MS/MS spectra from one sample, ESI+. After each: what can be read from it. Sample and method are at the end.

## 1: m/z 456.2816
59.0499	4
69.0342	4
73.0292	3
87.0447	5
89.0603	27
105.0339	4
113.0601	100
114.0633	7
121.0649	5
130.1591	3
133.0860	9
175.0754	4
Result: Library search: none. Formula: undetermined. Fragments with one fitting formula: 113.0601 C6H9O2+, 89.0603 C4H9O2+, 87.0447 C4H7O2+. tR 7.9 min.

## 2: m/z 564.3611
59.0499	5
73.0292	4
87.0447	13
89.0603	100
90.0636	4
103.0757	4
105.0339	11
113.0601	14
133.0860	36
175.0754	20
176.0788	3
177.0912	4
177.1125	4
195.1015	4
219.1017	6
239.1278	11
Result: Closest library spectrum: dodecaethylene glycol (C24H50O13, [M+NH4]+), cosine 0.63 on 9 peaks; too weak to name it. Formula: undetermined. Fragments with one fitting formula: 113.0601 C6H9O2+, 89.0603 C4H9O2+, 87.0447 C4H7O2+. tR 7.9 min.

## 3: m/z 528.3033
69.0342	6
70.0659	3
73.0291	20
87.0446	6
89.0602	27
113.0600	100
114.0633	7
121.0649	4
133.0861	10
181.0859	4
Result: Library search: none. Formula: undetermined. Fragments with one fitting formula: 113.0600 C6H9O2+, 89.0602 C4H9O2+, 87.0446 C4H7O2+, 73.0291 C3H5O2+, 69.0342 C4H5O+. tR 7.9 min.

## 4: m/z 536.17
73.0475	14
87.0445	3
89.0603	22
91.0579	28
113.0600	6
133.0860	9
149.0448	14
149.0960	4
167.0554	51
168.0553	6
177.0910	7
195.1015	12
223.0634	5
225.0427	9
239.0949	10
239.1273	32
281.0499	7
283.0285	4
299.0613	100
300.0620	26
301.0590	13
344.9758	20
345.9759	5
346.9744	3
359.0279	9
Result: Reads as siloxane background ion. tR 7.9 min.

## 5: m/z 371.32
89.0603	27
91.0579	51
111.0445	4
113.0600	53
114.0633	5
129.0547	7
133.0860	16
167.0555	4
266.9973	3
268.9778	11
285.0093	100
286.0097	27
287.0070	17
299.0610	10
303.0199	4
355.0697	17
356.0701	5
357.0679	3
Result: Reads as siloxane background ion. tR 7.9 min.

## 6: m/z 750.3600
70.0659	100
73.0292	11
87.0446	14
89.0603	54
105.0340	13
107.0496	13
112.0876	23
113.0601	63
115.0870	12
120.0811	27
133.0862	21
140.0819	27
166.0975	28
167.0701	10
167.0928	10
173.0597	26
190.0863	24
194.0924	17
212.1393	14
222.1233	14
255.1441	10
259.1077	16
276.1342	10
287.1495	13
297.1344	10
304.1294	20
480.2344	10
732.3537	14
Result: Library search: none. Formula: undetermined. Fragments with one fitting formula: 120.0811 C8H10N+, 115.0870 C5H11N2O+, 113.0601 C6H9O2+, 112.0876 C5H10N3+, 107.0496 C7H7O+, 89.0603 C4H9O2+, 87.0446 C4H7O2+, 73.0292 C3H5O2+, 70.0659 C4H8N+. tR 7.9 min.

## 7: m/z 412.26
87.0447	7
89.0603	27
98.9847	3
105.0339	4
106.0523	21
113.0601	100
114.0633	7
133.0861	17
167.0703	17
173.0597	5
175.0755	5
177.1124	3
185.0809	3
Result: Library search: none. Formula: undetermined. Fragments with one fitting formula: 113.0601 C6H9O2+, 89.0603 C4H9O2+, 87.0447 C4H7O2+. tR 7.9 min.

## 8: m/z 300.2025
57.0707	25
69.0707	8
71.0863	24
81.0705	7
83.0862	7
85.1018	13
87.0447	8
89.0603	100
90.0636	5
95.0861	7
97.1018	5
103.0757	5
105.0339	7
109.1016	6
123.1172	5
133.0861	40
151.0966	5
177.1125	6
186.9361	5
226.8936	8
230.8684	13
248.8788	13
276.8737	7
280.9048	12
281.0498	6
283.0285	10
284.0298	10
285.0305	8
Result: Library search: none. Formula: undetermined. Fragments with one fitting formula: 97.1018 C7H13+, 95.0861 C7H11+, 89.0603 C4H9O2+, 87.0447 C4H7O2+, 85.1018 C6H13+, 83.0862 C6H11+, 81.0705 C6H9+, 71.0863 C5H11+, 69.0707 C5H9+. tR 7.9 min.

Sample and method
Species: Theonella swinhoei
Instrument: Q Exactive
This injection: strain: yellow chemotype; material: whole sponge
Study: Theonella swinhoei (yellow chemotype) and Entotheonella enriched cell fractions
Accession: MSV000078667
